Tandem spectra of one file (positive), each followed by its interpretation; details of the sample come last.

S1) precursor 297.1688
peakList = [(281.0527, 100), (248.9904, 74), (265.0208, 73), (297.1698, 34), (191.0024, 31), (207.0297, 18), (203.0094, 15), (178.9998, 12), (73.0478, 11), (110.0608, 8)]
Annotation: Likely siloxane background ion. RT = 15.6 min

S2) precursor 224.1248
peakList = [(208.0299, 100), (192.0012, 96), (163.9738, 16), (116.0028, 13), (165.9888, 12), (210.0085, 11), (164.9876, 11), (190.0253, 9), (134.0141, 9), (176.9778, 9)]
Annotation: Composition C10H19NNaO3+; not identified further. This ion alone may not settle the call. Much of the strong signal is not assigned to this ion. RT = 15.6 min

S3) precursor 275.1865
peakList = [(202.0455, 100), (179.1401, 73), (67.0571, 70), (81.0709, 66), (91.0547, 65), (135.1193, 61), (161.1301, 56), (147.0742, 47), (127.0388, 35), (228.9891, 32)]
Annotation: Tentative composition C14H27O5+. This spectrum alone may not be enough to confirm it. Much of the strong signal is not assigned to this ion. RT = 15.6 min

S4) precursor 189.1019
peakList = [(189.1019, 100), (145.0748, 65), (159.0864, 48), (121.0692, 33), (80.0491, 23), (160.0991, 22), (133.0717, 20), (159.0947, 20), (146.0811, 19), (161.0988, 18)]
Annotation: Likely formula C11H12N2O ([M+H]+, ion C11H13N2O+). RT = 15.7 min

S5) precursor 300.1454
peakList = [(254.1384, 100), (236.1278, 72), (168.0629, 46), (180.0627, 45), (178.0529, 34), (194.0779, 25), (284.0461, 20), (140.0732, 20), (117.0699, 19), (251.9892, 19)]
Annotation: Low-mass fragments fit 117.0699 C9H9+. Ranked ion formulas (unconfirmed): C14H22NO6+ (53% of fragment height). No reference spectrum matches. RT = 15.7 min

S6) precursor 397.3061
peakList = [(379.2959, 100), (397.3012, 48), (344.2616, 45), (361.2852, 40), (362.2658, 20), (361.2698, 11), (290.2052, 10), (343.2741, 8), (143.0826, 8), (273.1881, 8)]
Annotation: Likely formula C22H40N2O4 ([M+H]+, ion C22H41N2O4+). A better scan would help confirm this. RT = 15.7 min.
Annotated peaks: m/z 143.0826 C6H11N2O2+ | m/z 343.2741 C22H35N2O+ | m/z 361.2852 C22H37N2O2+ | m/z 379.2959 C22H39N2O3+

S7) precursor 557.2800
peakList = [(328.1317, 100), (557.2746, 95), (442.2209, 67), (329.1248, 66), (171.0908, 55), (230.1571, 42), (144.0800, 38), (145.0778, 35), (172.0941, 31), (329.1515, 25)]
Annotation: Formula: undetermined. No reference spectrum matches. RT = 15.7 min

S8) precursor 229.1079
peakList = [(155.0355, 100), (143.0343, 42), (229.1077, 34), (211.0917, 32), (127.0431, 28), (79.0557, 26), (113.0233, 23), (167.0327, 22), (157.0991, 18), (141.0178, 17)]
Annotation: Tentative composition C11H17O5+. A better scan would help confirm this. Much of the strong signal is not assigned to this ion. RT = 15.7 min

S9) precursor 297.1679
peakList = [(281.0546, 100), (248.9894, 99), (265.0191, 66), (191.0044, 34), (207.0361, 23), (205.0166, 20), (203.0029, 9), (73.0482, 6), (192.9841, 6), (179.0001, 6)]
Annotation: Likely siloxane background ion. RT = 15.8 min

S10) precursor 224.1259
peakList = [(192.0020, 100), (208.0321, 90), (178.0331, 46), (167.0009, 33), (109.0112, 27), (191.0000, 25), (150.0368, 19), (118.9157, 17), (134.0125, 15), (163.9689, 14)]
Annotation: Composition C10H19NNaO3+; not identified further. This ion alone may not settle the call. Much of the strong signal is not assigned to this ion. RT = 15.8 min

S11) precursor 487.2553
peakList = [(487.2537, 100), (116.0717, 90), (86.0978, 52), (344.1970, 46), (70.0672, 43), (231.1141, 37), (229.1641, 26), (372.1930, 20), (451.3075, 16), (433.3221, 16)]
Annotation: Tentative composition C25H35N4O6+. RT = 15.8 min.
Annotated peaks: m/z 116.0717 C5H10NO2+ | m/z 231.1141 C13H15N2O2+ | m/z 344.1970 C19H26N3O3+ | m/z 372.1930 C20H26N3O4+ | m/z 487.2537 C25H35N4O6+ (precursor)
Ranked candidates for C25H34N4O6 [M+H]+: CCC(C)C(NC(=O)C(Cc1ccccc1)NC(=O)C1CCC(=O)N1)C(=O)N1CCCC1C(=O)O (in silico) 0.11 | other 0.89

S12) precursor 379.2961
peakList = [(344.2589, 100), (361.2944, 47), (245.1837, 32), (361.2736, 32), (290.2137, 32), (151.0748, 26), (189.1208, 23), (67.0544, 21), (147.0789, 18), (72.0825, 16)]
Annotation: Mass differences fit H2O + NH3 to 344.2589. Low-mass fragments fit 67.0544 C5H7+. Formula: undetermined. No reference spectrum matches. RT = 15.8 min

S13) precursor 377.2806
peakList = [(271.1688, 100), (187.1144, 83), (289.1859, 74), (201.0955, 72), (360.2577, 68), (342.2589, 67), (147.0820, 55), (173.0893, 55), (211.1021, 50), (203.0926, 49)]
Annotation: Formula: undetermined. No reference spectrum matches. RT = 15.9 min

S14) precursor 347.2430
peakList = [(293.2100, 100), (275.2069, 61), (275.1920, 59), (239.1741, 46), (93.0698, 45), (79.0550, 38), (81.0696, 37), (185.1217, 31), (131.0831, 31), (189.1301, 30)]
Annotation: Likely formula C18H34O6 ([M+H]+, ion C18H35O6+). Much of the strong signal is not assigned to this ion. RT = 15.9 min

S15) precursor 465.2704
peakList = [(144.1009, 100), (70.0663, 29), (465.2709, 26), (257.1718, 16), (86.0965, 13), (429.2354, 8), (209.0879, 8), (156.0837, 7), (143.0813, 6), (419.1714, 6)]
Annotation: Low-mass fragments fit 86.0965 C5H12N+, 70.0663 C4H8N+. Formula: undetermined. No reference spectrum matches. RT = 15.9 min

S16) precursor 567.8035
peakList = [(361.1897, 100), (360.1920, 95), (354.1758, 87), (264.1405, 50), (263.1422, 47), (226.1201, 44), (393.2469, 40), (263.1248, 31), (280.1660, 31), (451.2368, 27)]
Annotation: Formula: undetermined. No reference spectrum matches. RT = 15.9 min

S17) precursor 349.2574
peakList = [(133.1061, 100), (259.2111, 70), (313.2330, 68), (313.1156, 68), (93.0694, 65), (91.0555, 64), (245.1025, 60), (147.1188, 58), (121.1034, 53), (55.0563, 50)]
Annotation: Low-mass fragments fit 91.0555 C7H7+. Formula: undetermined. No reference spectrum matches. RT = 15.9 min

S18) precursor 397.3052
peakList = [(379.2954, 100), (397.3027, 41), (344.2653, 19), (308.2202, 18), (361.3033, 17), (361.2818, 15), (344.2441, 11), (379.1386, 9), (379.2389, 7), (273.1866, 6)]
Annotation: Tentative composition C22H41N2O4+. RT = 15.9 min.
Annotated peaks: m/z 308.2202 C18H30NO3+ | m/z 379.2954 C22H39N2O3+ | m/z 397.3027 C22H41N2O4+ (precursor)

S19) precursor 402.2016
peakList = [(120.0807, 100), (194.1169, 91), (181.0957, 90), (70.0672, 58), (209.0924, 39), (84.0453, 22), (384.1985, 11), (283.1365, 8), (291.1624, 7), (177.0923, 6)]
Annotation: Likely formula C21H27N3O5 ([M+H]+, ion C21H28N3O5+). Class: Carboxylic acids and derivatives. RT = 15.9 min.
Annotated peaks: m/z 84.0453 C4H6NO+ | m/z 120.0807 C8H10N+ | m/z 177.0923 C11H13O2+ | m/z 194.1169 C11H16NO2+ | m/z 209.0924 C10H13N2O3+
Ranked candidates for C21H27N3O5 [M+H]+: CCOC(=O)C(Cc1ccccc1)NC(=O)C1CCCN1C(=O)C1CCC(=O)N1 (in silico) 0.11 | other 0.89

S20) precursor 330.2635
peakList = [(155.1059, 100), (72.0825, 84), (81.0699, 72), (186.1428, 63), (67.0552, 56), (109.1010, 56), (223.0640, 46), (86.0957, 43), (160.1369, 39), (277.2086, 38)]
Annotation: Composition C18H36NO4+; not identified further. RT = 15.9 min

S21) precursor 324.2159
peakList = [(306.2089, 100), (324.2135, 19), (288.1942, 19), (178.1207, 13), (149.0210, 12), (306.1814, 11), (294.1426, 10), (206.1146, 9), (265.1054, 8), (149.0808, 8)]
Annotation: Tentative composition C18H30NO4+. RT = 16.0 min

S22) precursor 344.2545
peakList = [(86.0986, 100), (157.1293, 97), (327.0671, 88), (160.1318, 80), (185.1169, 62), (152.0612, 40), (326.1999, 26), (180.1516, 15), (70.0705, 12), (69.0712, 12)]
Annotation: Composition C17H34N3O4+; not identified further. A better scan would help confirm this. Much of the strong signal is not assigned to this ion. RT = 16.0 min

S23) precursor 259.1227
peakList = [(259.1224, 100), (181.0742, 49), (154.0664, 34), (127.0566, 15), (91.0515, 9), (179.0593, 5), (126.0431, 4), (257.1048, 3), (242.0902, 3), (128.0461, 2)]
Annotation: Composition C18H15N2+; not identified further. A better scan would help confirm this. RT = 16.0 min

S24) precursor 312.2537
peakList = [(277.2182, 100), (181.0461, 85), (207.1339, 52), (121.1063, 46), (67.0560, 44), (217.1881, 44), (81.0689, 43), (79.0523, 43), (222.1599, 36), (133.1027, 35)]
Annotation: Tentative composition C18H34NO3+. Much of the strong signal is not assigned to this ion. RT = 16.0 min

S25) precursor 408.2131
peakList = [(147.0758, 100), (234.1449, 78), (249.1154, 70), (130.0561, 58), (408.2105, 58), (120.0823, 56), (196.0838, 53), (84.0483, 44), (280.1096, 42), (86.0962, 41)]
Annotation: Tentative composition C20H30N3O6+. This spectrum alone may not be enough to confirm it. RT = 16.1 min.
Annotated peaks: m/z 86.0962 C5H12N+ | m/z 147.0758 C5H11N2O3+ | m/z 196.0838 C9H12N2O3+• | m/z 234.1449 C9H20N3O4+ | m/z 249.1154 C17H15NO+• | m/z 280.1096 C18H16O3+• | m/z 408.2105 C20H30N3O6+ (precursor)
Ranked candidates for C20H29N3O6 [M+H]+: CC(C)CC(NC(=O)CCC(N)C(=O)O)C(=O)NC(Cc1ccccc1)C(=O)O (in silico) 0.11 | CCC(C)C(NC(=O)CCC(N)C(=O)O)C(=O)NC(Cc1ccccc1)C(=O)O 0.07 | other 0.82

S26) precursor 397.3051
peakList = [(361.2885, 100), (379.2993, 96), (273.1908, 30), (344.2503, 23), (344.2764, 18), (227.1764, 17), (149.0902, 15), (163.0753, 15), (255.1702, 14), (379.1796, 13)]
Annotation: Tentative composition C22H41N2O4+. This ion alone may not settle the call. RT = 16.1 min

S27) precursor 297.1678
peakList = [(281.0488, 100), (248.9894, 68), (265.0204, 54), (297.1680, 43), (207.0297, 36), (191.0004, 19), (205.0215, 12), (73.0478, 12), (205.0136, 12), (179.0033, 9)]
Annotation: Likely siloxane background ion. RT = 16.1 min

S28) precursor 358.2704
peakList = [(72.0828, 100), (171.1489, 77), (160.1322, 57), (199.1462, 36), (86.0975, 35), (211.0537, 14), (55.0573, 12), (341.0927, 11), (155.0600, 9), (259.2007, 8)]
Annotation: Likely formula C18H35N3O4 ([M+H]+, ion C18H36N3O4+). RT = 16.1 min

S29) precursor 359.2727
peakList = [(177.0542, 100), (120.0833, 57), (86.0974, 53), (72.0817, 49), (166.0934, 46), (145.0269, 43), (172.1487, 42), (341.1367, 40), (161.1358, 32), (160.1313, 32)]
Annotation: Composition C18H36N3O4+; not identified further. The selected precursor is its M+1 isotope peak. RT = 16.1 min

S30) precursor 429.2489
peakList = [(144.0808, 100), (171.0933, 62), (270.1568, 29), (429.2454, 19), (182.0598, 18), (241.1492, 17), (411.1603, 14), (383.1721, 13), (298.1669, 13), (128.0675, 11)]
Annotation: Low-mass fragments fit 144.0808 C10H10N+. Formula: undetermined. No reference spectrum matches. RT = 16.1 min

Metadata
Source given for the study: vinegar
Instrument: Agilent 5977B,  TripleTOF5600
Material: commercial vinegar
Dataset: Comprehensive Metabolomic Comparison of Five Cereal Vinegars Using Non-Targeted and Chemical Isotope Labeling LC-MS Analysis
